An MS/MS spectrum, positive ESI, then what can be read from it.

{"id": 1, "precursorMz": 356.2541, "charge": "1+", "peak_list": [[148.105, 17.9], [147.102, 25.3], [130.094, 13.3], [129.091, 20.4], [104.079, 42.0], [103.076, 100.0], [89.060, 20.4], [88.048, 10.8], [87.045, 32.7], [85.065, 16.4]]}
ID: Ion formula probably C16H36NO7+. The selected precursor is its M+2 isotope peak. tR 3.1 min.

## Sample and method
Species: Homo sapiens
Acquired on: Q Exactive
Study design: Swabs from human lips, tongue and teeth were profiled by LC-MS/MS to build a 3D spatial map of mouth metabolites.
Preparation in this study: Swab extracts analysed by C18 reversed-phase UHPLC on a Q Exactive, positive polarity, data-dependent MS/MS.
Material: mouth swab
Method: C18 RP-UHPLC, Q Exactive, positive mode
Dataset: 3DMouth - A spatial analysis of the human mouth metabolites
